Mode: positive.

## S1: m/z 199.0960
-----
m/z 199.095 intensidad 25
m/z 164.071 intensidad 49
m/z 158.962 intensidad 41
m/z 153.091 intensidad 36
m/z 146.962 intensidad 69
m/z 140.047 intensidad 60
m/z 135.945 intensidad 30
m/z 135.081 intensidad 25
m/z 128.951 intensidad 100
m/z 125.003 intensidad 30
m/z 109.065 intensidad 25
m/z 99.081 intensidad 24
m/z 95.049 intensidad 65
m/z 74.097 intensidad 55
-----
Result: Likely formula C10H14O4 ([M+H]+, ion C10H15O4+). It comes off at 1.1 min.

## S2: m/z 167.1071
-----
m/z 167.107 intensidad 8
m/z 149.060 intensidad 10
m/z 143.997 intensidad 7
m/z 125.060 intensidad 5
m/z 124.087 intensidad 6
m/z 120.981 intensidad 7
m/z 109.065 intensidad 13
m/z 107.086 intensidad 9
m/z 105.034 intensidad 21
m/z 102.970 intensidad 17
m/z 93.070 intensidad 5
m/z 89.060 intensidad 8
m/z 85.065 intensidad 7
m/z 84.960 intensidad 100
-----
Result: Likely formula C10H14O2 ([M+H]+, ion C10H15O2+). Some main peaks are unassigned, so the spectrum may be mixed. It comes off at 1.3 min.

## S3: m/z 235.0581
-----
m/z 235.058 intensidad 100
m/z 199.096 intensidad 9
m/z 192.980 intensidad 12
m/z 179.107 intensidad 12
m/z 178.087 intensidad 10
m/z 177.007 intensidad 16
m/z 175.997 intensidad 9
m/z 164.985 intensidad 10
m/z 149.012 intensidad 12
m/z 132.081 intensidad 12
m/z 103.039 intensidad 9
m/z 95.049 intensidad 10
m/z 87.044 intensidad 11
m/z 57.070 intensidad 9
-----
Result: Ion formula probably C10H12NaO5+. This ion alone may not settle the call. It comes off at 1.1 min.

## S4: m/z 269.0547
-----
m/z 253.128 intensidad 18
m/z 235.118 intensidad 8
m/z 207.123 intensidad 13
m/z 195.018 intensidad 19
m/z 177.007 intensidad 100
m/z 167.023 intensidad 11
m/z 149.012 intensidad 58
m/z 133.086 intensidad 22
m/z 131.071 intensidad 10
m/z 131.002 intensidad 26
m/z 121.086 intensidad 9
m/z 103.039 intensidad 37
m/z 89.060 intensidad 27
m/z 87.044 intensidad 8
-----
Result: Reads as metal adduct ion. It comes off at 1.2 min.

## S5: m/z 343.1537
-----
m/z 183.099 intensidad 9
m/z 164.079 intensidad 12
m/z 163.076 intensidad 100 C10H11O2+
m/z 140.068 intensidad 7
m/z 133.086 intensidad 5
m/z 106.037 intensidad 5
m/z 105.034 intensidad 63 C7H5O+
m/z 89.060 intensidad 8
-----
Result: [M+H]+ of C20H22O5; best candidate, uncertain: Di(propylene glycol) dibenzoate, CC(COCC(C)OC(=O)c1ccccc1)OC(=O)c1ccccc1. Class: Benzene and substituted derivatives. It comes off at 1.1 min.
Possible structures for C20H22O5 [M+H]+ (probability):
  Di(propylene glycol) dibenzoate, CC(COCC(C)OC(=O)c1ccccc1)OC(=O)c1ccccc1: 60%
  2-(2-benzoyloxypropoxy)propyl benzoate, CC(COC(=O)c1ccccc1)OCC(C)OC(=O)c1ccccc1: 11%
  3-(3-benzoyloxypropoxy)propyl benzoate, O=C(OCCCOCCCOC(=O)c1ccccc1)c1ccccc1: 10%
  2-(1-benzoyloxypropan-2-yloxy)propyl benzoate, CC(COC(=O)c1ccccc1)OC(C)COC(=O)c1ccccc1: 9%
  other: 10%

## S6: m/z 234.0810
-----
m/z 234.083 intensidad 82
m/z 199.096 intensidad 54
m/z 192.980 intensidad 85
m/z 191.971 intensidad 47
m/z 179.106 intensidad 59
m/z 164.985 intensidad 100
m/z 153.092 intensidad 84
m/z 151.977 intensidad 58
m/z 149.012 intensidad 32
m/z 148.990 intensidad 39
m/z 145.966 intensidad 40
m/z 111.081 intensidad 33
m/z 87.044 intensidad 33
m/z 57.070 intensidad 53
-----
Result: Low-mass fragments fit 87.044 C4H7O2+, 57.070 C4H9+. It comes off at 1.2 min.

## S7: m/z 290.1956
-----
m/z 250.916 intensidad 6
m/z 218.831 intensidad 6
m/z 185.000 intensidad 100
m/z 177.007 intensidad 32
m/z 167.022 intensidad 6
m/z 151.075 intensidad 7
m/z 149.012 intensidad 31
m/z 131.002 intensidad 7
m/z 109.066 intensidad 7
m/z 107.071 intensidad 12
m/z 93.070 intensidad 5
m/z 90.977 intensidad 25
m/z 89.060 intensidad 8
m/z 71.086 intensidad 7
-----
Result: Ion formula probably C14H28NO5+. This scan alone may not settle the call. Some main peaks are unassigned, so the spectrum may be mixed. It comes off at 1.2 min.

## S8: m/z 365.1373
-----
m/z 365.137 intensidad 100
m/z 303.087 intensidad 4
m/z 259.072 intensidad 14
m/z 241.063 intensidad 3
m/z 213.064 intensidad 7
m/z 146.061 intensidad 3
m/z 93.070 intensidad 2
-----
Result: Ion formula probably C20H22NaO5+. This scan alone may not settle the call. It comes off at 1.1 min.

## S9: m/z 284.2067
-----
m/z 240.153 intensidad 13
m/z 239.149 intensidad 100 C10H23O6+
m/z 177.113 intensidad 9
m/z 151.097 intensidad 6 C6H15O4+
m/z 133.086 intensidad 57 C6H13O3+
m/z 89.060 intensidad 75 C4H9O2+
-----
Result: [M+NH4]+ of C12H26O6; best candidate, uncertain: 3,6,9,12,15-Pentaoxaheptadecan-1-ol, CCOCCOCCOCCOCCOCCO. Class: Organooxygen compounds. It comes off at 1.2 min.
Possible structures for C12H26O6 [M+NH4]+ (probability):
  3,6,9,12,15-Pentaoxaheptadecan-1-ol, CCOCCOCCOCCOCCOCCO: 55%
  other: 45%

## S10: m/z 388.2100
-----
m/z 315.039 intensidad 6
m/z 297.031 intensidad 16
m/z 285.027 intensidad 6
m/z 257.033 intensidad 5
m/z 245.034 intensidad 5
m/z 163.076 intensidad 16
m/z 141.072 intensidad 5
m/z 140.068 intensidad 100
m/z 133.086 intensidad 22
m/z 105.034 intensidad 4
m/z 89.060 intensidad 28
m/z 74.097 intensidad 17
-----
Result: Ion formula probably C22H30NO5+. This scan alone may not settle the call. Some main peaks are unassigned, so the spectrum may be mixed. It comes off at 1.1 min.

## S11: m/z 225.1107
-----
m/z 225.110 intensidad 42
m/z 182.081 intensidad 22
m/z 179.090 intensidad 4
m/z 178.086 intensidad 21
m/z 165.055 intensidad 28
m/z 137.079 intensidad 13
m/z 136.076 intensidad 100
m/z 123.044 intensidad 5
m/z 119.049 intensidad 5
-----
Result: The ion is C10H18NaO4+. This scan alone may not settle the call. Some main peaks are unassigned, so the spectrum may be mixed. It comes off at 1.2 min.

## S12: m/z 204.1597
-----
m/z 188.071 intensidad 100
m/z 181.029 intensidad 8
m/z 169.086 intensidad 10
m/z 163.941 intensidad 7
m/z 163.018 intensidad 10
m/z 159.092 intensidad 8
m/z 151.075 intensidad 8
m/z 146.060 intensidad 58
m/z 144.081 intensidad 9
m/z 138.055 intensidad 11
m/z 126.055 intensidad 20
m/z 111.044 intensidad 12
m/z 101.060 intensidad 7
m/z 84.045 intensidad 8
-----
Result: Ion formula probably C10H22NO3+. This scan alone may not settle the call. Some main peaks are unassigned, so the spectrum may be mixed. It comes off at 1.2 min.

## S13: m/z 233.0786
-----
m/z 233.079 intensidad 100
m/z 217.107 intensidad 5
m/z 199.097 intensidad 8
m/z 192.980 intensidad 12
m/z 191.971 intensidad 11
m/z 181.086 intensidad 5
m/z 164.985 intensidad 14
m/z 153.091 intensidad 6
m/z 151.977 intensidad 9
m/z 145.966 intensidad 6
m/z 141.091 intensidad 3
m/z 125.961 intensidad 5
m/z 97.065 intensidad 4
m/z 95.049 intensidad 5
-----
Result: Ion formula probably C11H14NaO4+. This scan alone may not settle the call. It comes off at 1.1 min.

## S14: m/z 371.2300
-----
m/z 355.071 intensidad 8
m/z 327.202 intensidad 9 C14H31O8+
m/z 285.009 intensidad 30
m/z 217.865 intensidad 5
m/z 213.111 intensidad 8
m/z 177.112 intensidad 9 C8H17O4+
m/z 140.068 intensidad 57
m/z 133.086 intensidad 61 C6H13O3+
m/z 91.058 intensidad 55
m/z 89.060 intensidad 100 C4H9O2+
m/z 87.044 intensidad 7 C4H7O2+
m/z 73.047 intensidad 17
m/z 73.029 intensidad 20 C3H5O2+
-----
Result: [M+H]+ of C16H34O9; best candidate, uncertain: Octaethylene glycol, OCCOCCOCCOCCOCCOCCOCCOCCO. It comes off at 1.2 min.
Possible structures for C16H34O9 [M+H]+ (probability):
  Octaethylene glycol, OCCOCCOCCOCCOCCOCCOCCOCCO: 51%
  other: 49%

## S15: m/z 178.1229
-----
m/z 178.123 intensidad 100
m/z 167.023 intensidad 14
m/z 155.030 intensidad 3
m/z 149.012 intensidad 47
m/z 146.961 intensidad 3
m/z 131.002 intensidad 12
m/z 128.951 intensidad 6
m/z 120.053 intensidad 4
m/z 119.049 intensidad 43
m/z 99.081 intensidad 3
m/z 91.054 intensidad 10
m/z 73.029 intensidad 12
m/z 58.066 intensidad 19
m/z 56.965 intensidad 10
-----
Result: The ion is C11H16NO+. It comes off at 1.2 min.

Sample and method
Organism or sample type: Homo sapiens
MS platform: Q Exactive
Extract: ethanol-water (9:1)
Time: day 3
Material: feces
Method: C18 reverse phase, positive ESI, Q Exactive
